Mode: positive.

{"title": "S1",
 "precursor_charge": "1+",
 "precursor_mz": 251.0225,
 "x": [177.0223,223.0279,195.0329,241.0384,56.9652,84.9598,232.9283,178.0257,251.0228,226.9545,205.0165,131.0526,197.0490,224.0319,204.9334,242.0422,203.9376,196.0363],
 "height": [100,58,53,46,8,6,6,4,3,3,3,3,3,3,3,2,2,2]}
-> Reads as calcium adduct ion (CaC10H11O5+). Eluted at 136 s.

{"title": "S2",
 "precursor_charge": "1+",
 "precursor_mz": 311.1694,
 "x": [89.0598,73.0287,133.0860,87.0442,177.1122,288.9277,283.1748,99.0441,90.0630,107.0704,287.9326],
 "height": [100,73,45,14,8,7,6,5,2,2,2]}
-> [M+H]+ of C13H26O8, probably O=COCCOCCOCCOCCOCCOCCO. Class: Carboxylic acids and derivatives. Eluted at 136 s.
Candidates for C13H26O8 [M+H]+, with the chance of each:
O=COCCOCCOCCOCCOCCOCCO (71%)
O=C(O)CCOCCOCCOCCOCCOCCO (3%)
none of these (26%)
Peak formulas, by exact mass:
283.1748 C12H27O7+
177.1122 C8H17O4+ (*CCOCCOCCOCCO)
99.0441 C5H7O2+
89.0598 C4H9O2+ (*CCOCCO)
87.0442 C4H7O2+
73.0287 C3H5O2+

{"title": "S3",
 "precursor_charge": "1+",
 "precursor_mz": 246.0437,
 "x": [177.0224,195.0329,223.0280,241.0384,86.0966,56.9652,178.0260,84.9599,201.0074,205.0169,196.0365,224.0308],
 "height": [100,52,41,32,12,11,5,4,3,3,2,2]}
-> Reads as calcium adduct ion (CaC11H12NO3+). Eluted at 137 s.

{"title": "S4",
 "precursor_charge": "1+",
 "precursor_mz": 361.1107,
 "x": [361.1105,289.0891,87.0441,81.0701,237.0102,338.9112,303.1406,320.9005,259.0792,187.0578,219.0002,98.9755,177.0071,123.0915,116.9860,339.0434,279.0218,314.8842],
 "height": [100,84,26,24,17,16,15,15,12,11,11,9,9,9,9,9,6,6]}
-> Reads as calcium adduct ion (CaC13H25N2O5S+). Eluted at 137 s.

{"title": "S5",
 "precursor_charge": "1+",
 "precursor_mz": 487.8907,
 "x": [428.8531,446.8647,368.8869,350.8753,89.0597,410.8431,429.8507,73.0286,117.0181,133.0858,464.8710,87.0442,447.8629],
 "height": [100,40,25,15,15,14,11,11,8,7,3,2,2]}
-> Likely inorganic or metal-containing ion. Eluted at 137 s.

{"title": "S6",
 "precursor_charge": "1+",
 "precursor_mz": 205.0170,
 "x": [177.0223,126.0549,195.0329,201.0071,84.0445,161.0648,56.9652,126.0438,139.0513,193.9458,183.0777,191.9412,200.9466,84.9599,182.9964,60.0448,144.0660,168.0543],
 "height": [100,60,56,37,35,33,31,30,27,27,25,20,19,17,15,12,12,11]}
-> Reads as calcium adduct ion (CaC9H9O3+). Eluted at 137 s.

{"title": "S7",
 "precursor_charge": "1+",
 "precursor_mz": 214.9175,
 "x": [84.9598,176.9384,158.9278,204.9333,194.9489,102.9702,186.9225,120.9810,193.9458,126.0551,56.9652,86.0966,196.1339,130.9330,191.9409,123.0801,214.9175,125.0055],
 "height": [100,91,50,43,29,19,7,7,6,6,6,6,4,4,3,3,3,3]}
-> Likely inorganic or metal-containing ion. Eluted at 138 s.

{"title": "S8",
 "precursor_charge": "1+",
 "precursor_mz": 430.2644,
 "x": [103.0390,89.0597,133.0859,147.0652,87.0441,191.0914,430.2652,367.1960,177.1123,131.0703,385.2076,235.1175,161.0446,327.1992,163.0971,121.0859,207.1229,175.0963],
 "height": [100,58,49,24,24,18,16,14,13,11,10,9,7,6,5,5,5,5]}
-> Tentatively CCOC(=O)COCCOCCOCCOCCOCCOCCOCCO (C18H36O10, [M+NH4]+). Class: Carboxylic acids and derivatives. Eluted at 138 s.
Candidates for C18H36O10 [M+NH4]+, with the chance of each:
CCOC(=O)COCCOCCOCCOCCOCCOCCOCCO (68%)
COC(=O)CCOCCOCCOCCOCCOCCOCCOCCO (5%)
none of these (27%)
Peak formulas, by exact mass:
430.2652 C18H40NO10+ (precursor)
385.2076 C16H33O10+
367.1960 C16H31O9+
235.1175 C10H19O6+
207.1229 C9H19O5+
191.0914 C8H15O5+
177.1123 C8H17O4+
175.0963 C8H15O4+
163.0971 C7H15O4+
161.0446 C6H9O5+
147.0652 C6H11O4+
131.0703 C6H11O3+
121.0859 C5H13O3+
103.0390 C4H7O3+
89.0597 C4H9O2+
87.0441 C4H7O2+

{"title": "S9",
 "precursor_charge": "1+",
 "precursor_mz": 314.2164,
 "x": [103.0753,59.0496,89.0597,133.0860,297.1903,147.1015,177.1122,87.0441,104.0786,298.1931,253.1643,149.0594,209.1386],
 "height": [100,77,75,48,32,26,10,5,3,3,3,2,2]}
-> [M+NH4]+ of C13H28O7, probably hexaethylene glycol monomethyl ether, COCCOCCOCCOCCOCCOCCO. Class: Organooxygen compounds. Eluted at 140 s.
Candidates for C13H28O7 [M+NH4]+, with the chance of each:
hexaethylene glycol monomethyl ether, COCCOCCOCCOCCOCCOCCO (78%)
none of these (22%)
Peak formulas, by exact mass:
297.1903 C13H29O7+
147.1015 C7H15O3+ (*CCOCCOCCOC)
103.0753 C5H11O2+ (*CCOCCOC)
89.0597 C4H9O2+
87.0441 C4H7O2+
59.0496 C3H7O+

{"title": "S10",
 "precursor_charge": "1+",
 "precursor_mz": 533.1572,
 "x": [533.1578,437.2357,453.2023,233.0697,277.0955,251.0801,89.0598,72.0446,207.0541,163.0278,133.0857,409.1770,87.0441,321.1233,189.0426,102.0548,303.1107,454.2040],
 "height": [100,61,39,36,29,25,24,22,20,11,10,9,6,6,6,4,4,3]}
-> Small ions: 102.0548 C4H8NO2+, 89.0598 C4H9O2+, 87.0441 C4H7O2+, 72.0446 C3H6NO+. Often a marker: 89.0598 (polyethylene glycol unit); isomers are possible. Eluted at 140 s.

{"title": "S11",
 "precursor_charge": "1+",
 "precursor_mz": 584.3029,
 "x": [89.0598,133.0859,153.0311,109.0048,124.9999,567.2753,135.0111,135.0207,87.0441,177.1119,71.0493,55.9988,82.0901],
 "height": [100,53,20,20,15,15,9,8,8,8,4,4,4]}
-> Best ion formula, uncertain: C25H42N7O9+. Another ion of the same compound would help confirm this. Eluted at 140 s.
Peak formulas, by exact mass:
567.2753 C25H39N6O9+
177.1119 C8H17O4+
89.0598 C4H9O2+
87.0441 C4H7O2+
71.0493 C4H7O+

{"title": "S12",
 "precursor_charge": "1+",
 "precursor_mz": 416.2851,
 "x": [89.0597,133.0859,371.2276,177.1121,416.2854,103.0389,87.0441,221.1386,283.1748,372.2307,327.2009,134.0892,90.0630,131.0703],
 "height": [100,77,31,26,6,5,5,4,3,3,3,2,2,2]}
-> C18H42NO9+; most likely C18H38O9 as [M+NH4]+. No structure assigned. Class: Organooxygen compounds. Eluted at 141 s.
Candidates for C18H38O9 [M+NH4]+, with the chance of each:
3,6,9,12,15,18,21,24-octaoxahexacosan-1-ol, CCOCCOCCOCCOCCOCCOCCOCCOCCO (41%)
none of these (59%)
Peak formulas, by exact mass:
416.2854 C18H42NO9+ (precursor)
371.2276 C16H35O9+
177.1121 C8H17O4+
103.0389 C4H7O3+
89.0597 C4H9O2+
87.0441 C4H7O2+

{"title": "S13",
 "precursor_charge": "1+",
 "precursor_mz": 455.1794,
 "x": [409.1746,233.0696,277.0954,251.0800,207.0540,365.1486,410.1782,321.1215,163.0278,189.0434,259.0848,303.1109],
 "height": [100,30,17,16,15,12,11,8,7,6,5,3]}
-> Likely metal adduct ion. Eluted at 141 s.

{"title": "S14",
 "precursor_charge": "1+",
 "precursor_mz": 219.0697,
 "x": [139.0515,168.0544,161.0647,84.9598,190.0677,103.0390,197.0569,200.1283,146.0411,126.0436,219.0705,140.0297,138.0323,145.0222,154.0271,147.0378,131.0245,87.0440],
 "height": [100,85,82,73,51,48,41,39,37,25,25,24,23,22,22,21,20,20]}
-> Small ions: 103.0390 C4H7O3+, 87.0440 C4H7O2+. Eluted at 142 s.

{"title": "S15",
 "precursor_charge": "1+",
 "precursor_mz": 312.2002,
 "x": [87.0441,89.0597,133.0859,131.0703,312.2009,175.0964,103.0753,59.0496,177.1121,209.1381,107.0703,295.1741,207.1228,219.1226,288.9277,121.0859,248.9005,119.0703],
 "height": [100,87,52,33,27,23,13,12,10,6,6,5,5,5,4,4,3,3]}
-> C13H30NO7+; most likely C13H26O7 as [M+NH4]+. No structure assigned. Eluted at 145 s.
Candidates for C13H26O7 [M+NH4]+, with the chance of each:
COCCOCCOCCOCCOCCC(=O)OC (29%)
OCCOCCOCCOCCOCCOCC1CO1 (4%)
COCCOCCOCCOCCOCCOCC=O (4%)
none of these (63%)
Peak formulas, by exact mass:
312.2009 C13H30NO7+ (precursor)
295.1741 C13H27O7+
219.1226 C10H19O5+
209.1381 C9H21O5+
207.1228 C9H19O5+
177.1121 C8H17O4+
131.0703 C6H11O3+
107.0703 C4H11O3+
103.0753 C5H11O2+
89.0597 C4H9O2+
87.0441 C4H7O2+
59.0496 C3H7O+

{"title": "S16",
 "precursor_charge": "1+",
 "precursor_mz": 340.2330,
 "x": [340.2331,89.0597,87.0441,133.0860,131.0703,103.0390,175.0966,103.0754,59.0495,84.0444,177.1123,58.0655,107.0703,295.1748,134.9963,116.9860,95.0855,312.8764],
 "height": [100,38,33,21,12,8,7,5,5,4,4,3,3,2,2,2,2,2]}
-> Best ion formula, uncertain: C15H34NO7+. Another ion of the same compound would help confirm this. Eluted at 146 s.
Peak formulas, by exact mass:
340.2331 C15H34NO7+ (precursor)
295.1748 C13H27O7+
177.1123 C8H17O4+
175.0966 C8H15O4+
131.0703 C6H11O3+
107.0703 C4H11O3+
103.0754 C5H11O2+
103.0390 C4H7O3+
95.0855 C7H11+
89.0597 C4H9O2+
87.0441 C4H7O2+
84.0444 C4H6NO+
59.0495 C3H7O+
58.0655 C3H8N+

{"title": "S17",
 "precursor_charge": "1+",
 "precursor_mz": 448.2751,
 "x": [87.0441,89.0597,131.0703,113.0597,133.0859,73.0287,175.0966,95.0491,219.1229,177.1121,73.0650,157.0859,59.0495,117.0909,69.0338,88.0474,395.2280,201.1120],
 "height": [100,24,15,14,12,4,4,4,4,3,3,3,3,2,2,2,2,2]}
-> Best ion formula, uncertain: C18H42NO11+. Eluted at 147 s.
Peak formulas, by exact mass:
175.0966 C8H15O4+
131.0703 C6H11O3+
113.0597 C6H9O2+
95.0491 C6H7O+
89.0597 C4H9O2+
87.0441 C4H7O2+
73.0287 C3H5O2+

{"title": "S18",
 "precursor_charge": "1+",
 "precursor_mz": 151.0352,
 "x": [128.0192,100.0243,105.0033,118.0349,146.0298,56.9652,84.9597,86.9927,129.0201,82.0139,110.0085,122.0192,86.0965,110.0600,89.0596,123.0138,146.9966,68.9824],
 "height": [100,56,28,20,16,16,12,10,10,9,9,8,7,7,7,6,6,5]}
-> Reads as magnesium adduct ion (MgC5H7N2O2+). A better scan would help confirm this. Eluted at 147 s.

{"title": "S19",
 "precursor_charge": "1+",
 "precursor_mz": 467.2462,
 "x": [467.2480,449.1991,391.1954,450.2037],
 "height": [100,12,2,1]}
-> The ion is C19H40NaO11+. Another ion of the same compound would help confirm this. Eluted at 148 s.

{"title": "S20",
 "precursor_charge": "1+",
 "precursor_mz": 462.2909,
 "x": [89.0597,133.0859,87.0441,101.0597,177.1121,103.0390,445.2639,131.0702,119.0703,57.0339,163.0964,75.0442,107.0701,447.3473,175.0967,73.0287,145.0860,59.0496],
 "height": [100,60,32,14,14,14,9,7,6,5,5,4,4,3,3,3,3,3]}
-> [M+NH4]+ of C19H40O11; a weak lead is OCCOCCOCCOCCOCCOCCOCCOCCOCCOCO or something close to it. Eluted at 148 s.
Candidates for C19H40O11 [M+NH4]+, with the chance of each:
OCCOCCOCCOCCOCCOCCOCCOCCOCC(O)CO (in silico) (8%)
OCCOCCOCCOCCOCCOCCOCCOCCOCCOCO (3%)
none of these (89%)
Peak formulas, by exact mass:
445.2639 C19H41O11+
177.1121 C8H17O4+
163.0964 C7H15O4+
131.0702 C6H11O3+
119.0703 C5H11O3+
103.0390 C4H7O3+
101.0597 C5H9O2+
89.0597 C4H9O2+
87.0441 C4H7O2+
75.0442 C3H7O2+
57.0339 C3H5O+

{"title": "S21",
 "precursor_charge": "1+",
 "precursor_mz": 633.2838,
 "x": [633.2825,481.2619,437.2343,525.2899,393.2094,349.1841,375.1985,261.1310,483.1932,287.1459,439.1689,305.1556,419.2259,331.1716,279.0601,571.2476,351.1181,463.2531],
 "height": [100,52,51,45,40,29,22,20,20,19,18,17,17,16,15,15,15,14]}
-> Best ion formula, uncertain: C27H42N6NaO10+. Another ion of the same compound would help confirm this. Eluted at 149 s.
Peak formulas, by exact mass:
633.2825 C27H42N6NaO10+ (precursor)
571.2476 C25H36N6NaO8+

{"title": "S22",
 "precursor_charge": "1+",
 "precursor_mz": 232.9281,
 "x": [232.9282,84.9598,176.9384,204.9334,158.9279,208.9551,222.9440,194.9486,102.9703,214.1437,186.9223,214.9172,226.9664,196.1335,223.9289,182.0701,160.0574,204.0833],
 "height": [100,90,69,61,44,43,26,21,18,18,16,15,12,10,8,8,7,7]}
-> Likely inorganic or metal-containing ion. Eluted at 149 s.

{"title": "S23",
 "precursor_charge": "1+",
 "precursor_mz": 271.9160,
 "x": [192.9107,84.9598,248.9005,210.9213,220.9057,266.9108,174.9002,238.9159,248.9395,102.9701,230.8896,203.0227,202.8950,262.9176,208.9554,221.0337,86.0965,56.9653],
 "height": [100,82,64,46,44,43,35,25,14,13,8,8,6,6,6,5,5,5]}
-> Likely inorganic or metal-containing ion. Eluted at 149 s.

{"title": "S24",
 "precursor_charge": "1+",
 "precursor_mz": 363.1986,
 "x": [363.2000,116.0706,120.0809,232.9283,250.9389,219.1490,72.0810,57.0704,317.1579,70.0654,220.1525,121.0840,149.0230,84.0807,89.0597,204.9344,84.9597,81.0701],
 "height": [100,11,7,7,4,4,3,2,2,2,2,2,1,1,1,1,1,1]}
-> Neutral losses: C2H6O to 317.1579. Small ions: 120.0809 C8H10N+, 116.0706 C5H10NO2+, 89.0597 C4H9O2+, 84.0807 C5H10N+, 81.0701 C6H9+, 72.0810 C4H10N+, 70.0654 C4H8N+. Often a marker: 120.0809 (phenylalanine immonium), 70.0654 (proline immonium); isomers are possible. Eluted at 149 s.

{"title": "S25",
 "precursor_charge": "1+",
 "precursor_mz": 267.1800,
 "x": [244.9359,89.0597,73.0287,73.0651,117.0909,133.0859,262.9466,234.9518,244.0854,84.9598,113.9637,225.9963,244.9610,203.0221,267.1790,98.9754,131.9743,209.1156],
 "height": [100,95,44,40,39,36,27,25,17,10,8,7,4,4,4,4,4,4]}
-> The ion is C12H27O6+. Class: Organooxygen compounds. Eluted at 150 s.
Peak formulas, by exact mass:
267.1790 C12H27O6+ (precursor)
117.0909 C6H13O2+
89.0597 C4H9O2+
73.0651 C4H9O+
73.0287 C3H5O2+

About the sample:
Organism: Homo sapiens
Mass spectrometer: Q Exactive
Study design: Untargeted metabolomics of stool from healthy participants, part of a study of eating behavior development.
This injection: extract: ethanol-water (9:1); clinical group: healthy; material: stool; method: C18 RP-UHPLC, Q Exactive, positive mode
Project: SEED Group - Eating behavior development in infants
